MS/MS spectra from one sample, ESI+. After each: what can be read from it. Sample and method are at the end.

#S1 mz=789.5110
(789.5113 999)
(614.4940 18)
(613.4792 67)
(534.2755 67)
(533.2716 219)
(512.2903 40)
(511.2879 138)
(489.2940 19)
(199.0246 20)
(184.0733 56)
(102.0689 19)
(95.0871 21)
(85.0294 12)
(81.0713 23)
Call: Losses from the precursor: C6H8O6 to 613.4792. Formula: undetermined. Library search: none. It comes off at 6.7 min.

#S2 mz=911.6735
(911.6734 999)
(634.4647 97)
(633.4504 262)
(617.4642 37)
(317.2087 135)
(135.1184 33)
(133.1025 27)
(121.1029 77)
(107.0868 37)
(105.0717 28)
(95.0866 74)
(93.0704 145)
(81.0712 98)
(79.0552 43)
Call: Small ions: 93.0704 C7H9+. Formula: undetermined. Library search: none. It comes off at 6.3 min.

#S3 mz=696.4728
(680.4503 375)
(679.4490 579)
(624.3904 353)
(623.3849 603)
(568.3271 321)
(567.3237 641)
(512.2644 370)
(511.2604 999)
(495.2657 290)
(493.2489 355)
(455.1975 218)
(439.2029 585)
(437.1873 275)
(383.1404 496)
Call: Losses from the precursor: NH3 to 679.4490. Formula: undetermined. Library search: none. It comes off at 6.6 min.

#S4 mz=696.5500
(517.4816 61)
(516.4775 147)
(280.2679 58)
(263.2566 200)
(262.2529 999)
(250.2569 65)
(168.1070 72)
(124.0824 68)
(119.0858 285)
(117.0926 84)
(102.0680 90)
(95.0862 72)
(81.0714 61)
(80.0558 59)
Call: Small ions: 119.0858 C9H11+, 95.0862 C7H11+. Formula: undetermined. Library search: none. It comes off at 6.4 min.

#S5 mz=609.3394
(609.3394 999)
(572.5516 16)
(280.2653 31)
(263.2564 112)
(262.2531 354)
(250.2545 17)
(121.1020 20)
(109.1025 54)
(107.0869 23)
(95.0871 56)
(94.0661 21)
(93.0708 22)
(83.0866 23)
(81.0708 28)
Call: Best ion formula, uncertain: C34H50NaO8+. This scan alone may not settle the call. It comes off at 6.6 min.

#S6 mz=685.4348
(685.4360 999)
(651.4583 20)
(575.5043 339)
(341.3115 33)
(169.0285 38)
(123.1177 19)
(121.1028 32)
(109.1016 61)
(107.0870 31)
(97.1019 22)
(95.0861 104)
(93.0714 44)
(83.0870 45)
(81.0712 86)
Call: Composition C42H63NaO4P+; not identified further. Another ion of the same compound would help confirm this. It comes off at 6.1 min.

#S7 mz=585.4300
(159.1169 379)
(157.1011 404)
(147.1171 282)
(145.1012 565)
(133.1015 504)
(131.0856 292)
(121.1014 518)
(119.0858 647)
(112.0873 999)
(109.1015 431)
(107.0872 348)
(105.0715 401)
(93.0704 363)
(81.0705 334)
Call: Tentatively Antheraxanthin, CC(C=CC=C(C)C=CC1=C(C)CC(O)CC1(C)C)=CC=CC=C(C)C=CC=C(C)C=CC12OC1(C)CC(O)CC2(C)C (C40H56O3, [M+H]+). Class: Prenol lipids. Confidence 0.51. It comes off at 6.1 min.
Structure candidates for C40H56O3 [M+H]+, most likely first: Antheraxanthin, CC(C=CC=C(C)C=CC1=C(C)CC(O)CC1(C)C)=CC=CC=C(C)C=CC=C(C)C=CC12OC1(C)CC(O)CC2(C)C 51%; Flavoxanthin, CC(C=CC=C(C)C=CC1C(C)=CC(O)CC1(C)C)=CC=CC=C(C)C=CC=C(C)C1C=C2C(C)(C)CC(O)CC2(C)O1 14%; CC(C=CC=C(C)C=CC1C(C)=CC(O)CC1(C)C)=CC=CC=C(C)C=CC=C(C)C=CC1(O)C(C)=CC(O)CC1(C)C 7%; other 28%

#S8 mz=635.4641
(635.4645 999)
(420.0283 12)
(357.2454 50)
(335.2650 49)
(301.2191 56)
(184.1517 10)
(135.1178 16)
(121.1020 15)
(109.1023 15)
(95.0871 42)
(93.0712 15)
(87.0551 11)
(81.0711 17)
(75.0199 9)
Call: Main product ions: 135.1178 C10H15+, 121.1020 C9H13+, 109.1023 C8H13+, 93.0712 C7H9+, 81.0711 C6H9+. Best ion formula, uncertain: C39H64NaO5+. It comes off at 6.8 min.

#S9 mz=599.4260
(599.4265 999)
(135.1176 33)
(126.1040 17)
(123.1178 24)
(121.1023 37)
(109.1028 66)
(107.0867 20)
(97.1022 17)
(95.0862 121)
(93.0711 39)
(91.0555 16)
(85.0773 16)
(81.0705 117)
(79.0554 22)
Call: Small ions: 135.1176 C10H15+, 123.1178 C9H15+, 97.1022 C7H13+, 95.0862 C7H11+, 81.0705 C6H9+. Formula: undetermined. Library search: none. It comes off at 6.3 min.

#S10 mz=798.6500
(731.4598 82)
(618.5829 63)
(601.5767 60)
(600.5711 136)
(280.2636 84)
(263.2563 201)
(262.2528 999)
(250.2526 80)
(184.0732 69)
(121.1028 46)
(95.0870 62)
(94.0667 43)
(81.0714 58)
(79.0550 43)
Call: A weak lead: HexCer 40:2;O3, C46H87NO9, [M+H]+. Confidence 0.50. It comes off at 6.5 min.

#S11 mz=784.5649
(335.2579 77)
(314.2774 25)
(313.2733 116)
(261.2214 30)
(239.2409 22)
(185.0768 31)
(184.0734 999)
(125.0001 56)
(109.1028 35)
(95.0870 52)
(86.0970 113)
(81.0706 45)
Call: Small ions: 86.0970 C5H12N+. Formula: undetermined. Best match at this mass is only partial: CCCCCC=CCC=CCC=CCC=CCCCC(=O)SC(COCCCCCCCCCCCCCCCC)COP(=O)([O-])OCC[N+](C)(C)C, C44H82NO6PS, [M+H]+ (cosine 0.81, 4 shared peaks). It comes off at 6.7 min.

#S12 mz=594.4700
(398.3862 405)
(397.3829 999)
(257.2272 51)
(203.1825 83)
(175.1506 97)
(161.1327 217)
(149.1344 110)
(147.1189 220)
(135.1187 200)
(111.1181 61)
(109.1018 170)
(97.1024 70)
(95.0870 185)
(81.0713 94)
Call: Small ions: 161.1327 C12H17+, 109.1018 C8H13+. Formula: undetermined. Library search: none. It comes off at 6.3 min.

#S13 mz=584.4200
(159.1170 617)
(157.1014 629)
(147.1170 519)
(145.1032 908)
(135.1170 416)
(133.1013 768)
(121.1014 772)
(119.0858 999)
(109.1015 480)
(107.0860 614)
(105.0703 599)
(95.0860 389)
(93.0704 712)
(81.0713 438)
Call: Small ions: 159.1170 C12H15+, 157.1014 C12H13+, 133.1013 C10H13+, 121.1014 C9H13+, 119.0858 C9H11+, 107.0860 C8H11+, 105.0703 C8H9+, 93.0704 C7H9+. Formula: undetermined. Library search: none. It comes off at 6.0 min.

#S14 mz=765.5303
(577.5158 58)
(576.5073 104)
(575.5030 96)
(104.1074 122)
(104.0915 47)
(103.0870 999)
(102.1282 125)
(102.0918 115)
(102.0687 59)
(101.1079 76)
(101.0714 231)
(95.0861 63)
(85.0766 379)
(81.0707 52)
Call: Small ions: 104.1074 C5H14NO+, 103.0870 C4H11N2O+, 102.1282 C6H16N+, 102.0918 C5H12NO+, 101.1079 C5H13N2+, 101.0714 C4H9N2O+, 95.0861 C7H11+, 85.0766 C4H9N2+. Formula: undetermined. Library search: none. It comes off at 6.1 min.

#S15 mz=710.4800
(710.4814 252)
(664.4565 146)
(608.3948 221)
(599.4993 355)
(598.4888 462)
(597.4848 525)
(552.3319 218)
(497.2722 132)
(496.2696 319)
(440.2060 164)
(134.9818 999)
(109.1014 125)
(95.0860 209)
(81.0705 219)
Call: Best ion formula, uncertain: C38H71NaO8P+. What was isolated is the M+1 isotope of that ion. It comes off at 6.2 min.

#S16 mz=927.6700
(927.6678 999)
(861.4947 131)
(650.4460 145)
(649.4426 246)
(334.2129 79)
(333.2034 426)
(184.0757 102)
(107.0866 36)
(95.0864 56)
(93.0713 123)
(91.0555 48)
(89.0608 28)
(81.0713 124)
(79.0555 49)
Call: Best ion formula, uncertain: C57H92NaO8+. It comes off at 6.7 min.

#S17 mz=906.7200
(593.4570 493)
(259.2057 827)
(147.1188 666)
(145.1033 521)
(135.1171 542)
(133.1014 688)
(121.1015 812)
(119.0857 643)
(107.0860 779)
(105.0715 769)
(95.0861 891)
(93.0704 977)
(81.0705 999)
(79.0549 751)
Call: Small ions: 133.1014 C10H13+, 121.1015 C9H13+, 119.0857 C9H11+, 107.0860 C8H11+, 95.0861 C7H11+, 93.0704 C7H9+, 81.0705 C6H9+, 79.0549 C6H7+. Formula: undetermined. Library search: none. It comes off at 6.3 min.

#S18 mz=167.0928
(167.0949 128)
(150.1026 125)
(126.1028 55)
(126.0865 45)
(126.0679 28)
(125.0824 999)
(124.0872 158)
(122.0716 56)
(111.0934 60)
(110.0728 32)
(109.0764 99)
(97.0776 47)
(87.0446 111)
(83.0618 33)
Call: Losses from the precursor: C2H2O to 125.0824, HNCO to 124.0872. Best ion formula, uncertain: C7H11N4O+. The call may need more than this one scan. Confidence 0.82. It comes off at 6.9 min.
Structure candidates for C7H10N4O [M+H]+, most likely first: CC(=O)Nc1nc(C)nc(C)n1 (in silico) 4%; CC(=O)Nc1nnc(C)c(C)n1 (in silico) 4%; N-[6-(methylamino)pyrimidin-4-yl]acetamide, CNc1cc(NC(C)=O)ncn1 3%; other 89%

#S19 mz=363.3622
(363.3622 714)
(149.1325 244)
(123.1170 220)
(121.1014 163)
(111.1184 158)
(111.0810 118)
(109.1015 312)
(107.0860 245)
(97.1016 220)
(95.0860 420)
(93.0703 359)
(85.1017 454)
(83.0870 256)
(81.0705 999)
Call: Composition C25H47O+; not identified further. Confidence 0.99. It comes off at 6.2 min.

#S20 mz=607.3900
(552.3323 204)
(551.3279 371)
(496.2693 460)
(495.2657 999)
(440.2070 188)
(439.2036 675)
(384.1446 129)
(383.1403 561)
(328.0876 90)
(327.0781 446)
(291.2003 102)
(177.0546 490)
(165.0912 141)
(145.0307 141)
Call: Losses from the precursor: C4H8 to 551.3279. Ion C38H56O4P+, likely [M+H]+ of C38H55O4P; structure open. It comes off at 6.0 min.

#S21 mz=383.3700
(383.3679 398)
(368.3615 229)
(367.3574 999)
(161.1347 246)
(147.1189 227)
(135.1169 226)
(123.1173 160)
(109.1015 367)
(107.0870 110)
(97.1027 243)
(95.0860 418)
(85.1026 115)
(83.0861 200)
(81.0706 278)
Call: Small ions: 135.1169 C10H15+, 123.1173 C9H15+, 109.1015 C8H13+, 95.0860 C7H11+, 83.0861 C6H11+, 81.0706 C6H9+. Formula: undetermined. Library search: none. It comes off at 6.2 min.

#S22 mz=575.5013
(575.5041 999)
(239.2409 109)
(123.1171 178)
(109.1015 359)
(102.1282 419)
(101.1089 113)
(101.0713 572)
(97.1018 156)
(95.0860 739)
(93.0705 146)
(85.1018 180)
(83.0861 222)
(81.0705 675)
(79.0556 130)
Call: Best ion formula, uncertain: C37H67O4+. The call may need more than this one scan. Confidence 0.66. It comes off at 6.2 min.

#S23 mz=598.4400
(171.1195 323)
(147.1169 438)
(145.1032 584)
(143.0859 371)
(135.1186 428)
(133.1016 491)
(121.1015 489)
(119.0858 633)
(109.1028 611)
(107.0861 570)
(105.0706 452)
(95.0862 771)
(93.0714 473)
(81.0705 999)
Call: Small ions: 147.1169 C11H15+, 133.1016 C10H13+, 121.1015 C9H13+, 119.0858 C9H11+, 107.0861 C8H11+, 105.0706 C8H9+, 95.0862 C7H11+, 81.0705 C6H9+. Formula: undetermined. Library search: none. It comes off at 6.0 min.

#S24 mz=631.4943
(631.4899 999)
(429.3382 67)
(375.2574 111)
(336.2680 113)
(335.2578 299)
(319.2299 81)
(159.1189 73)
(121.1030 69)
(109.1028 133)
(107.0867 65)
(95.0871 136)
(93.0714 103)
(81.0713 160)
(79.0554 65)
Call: Formula: undetermined. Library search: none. It comes off at 6.7 min.

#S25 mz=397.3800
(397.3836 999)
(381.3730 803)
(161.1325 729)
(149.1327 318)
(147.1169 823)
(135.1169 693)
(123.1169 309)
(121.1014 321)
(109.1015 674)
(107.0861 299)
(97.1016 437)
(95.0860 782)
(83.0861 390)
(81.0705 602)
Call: Small ions: 161.1325 C12H17+, 147.1169 C11H15+, 135.1169 C10H15+, 109.1015 C8H13+, 97.1016 C7H13+, 95.0860 C7H11+, 83.0861 C6H11+, 81.0705 C6H9+. Formula: undetermined. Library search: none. It comes off at 6.2 min.

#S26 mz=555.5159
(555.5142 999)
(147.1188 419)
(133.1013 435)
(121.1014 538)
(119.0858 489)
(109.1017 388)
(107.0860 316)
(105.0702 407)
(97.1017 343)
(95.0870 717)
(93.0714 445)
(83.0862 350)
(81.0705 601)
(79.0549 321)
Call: Small ions: 133.1013 C10H13+, 121.1014 C9H13+, 119.0858 C9H11+, 109.1017 C8H13+, 105.0702 C8H9+, 97.1017 C7H13+, 83.0862 C6H11+, 81.0705 C6H9+. Formula: undetermined. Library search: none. It comes off at 6.8 min.

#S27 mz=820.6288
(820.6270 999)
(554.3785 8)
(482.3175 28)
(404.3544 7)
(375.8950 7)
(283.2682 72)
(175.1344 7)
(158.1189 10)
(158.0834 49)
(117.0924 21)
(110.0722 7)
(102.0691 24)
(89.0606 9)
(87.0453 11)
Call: Composition C46H87NNaO9+; not identified further. Another ion of the same compound would help confirm this. It comes off at 6.4 min.

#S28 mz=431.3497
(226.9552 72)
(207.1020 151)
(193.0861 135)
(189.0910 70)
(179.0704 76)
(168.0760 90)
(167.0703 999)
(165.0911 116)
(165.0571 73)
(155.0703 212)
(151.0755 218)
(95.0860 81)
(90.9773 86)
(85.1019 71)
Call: Ion C28H47O3+, likely [M+H]+ of C28H46O3; structure open. Confidence 0.74. It comes off at 6.7 min.
Structure candidates for C28H46O3 [M+H]+, most likely first: CC(=CCC1=C(O)C(C)=C(C)C(=O)C1=O)CCCC(C)CCCC(C)CCCC(C)C 25%; CC1=C(C)C2=C(CCC(C)(CCCC(C)CCCC(C)CCCC(C)C)O2)C(=O)C1=O 19%; 2-hexadecyl-2,7,8-trimethyl-3,4-dihydrochromene-5,6-dione, CCCCCCCCCCCCCCCCC1(C)CCC2=C(O1)C(C)=C(C)C(=O)C2=O 3%; other 53%

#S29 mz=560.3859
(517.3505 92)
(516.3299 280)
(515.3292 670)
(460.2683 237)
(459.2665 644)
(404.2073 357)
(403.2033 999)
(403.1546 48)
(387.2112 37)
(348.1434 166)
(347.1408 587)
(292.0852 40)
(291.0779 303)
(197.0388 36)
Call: Losses from the precursor: C2H7N to 515.3292. Ranked ion formulas (unconfirmed): C33H55NO4P+ 0.20. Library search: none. It comes off at 6.0 min.

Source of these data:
Sample origin: Zea mays
Instrument: Q-Exactive
This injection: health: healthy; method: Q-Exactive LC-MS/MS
Study: 3D-Maize I
